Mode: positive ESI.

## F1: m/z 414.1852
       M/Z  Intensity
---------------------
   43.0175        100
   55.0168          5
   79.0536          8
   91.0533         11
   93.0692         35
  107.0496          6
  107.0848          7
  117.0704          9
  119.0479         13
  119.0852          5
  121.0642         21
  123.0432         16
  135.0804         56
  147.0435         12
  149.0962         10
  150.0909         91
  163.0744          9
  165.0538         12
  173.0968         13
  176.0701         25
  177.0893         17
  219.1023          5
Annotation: By mass alone: 149.0962 C10H13O+, 119.0852 C9H11+, 117.0704 C9H9+, 107.0848 C8H11+, 107.0496 C7H7O+, 93.0692 C7H9+, 79.0536 C6H7+, 55.0168 C3H3O+, 43.0175 C2H3O+. Ranked ion formulas (unconfirmed): C18H28N3O8+ 0.13. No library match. RT 4.5 min.

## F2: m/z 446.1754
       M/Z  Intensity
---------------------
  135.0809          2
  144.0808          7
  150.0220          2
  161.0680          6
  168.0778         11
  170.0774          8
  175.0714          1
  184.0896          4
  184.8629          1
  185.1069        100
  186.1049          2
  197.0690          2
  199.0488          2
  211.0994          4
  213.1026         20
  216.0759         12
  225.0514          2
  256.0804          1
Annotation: By mass alone: 144.0808 C10H10N+. Ranked ion formulas (unconfirmed): C18H28N3O10+ 0.15. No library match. RT 4.5 min.

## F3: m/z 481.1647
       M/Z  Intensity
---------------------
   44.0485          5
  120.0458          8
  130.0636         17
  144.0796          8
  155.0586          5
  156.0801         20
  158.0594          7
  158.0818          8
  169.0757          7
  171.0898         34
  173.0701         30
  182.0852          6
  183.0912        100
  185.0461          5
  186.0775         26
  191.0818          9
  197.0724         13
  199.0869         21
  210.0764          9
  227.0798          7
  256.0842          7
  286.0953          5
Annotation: By mass alone: 158.0818 C7H12NO3+, 156.0801 C11H10N+, 44.0485 C2H6N+. No confident formula. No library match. RT 4.5 min.

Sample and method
Organism: Penicillium atrosanguineum
Mass spectrometer: 6545 Q-TOF LC/MS
Preparation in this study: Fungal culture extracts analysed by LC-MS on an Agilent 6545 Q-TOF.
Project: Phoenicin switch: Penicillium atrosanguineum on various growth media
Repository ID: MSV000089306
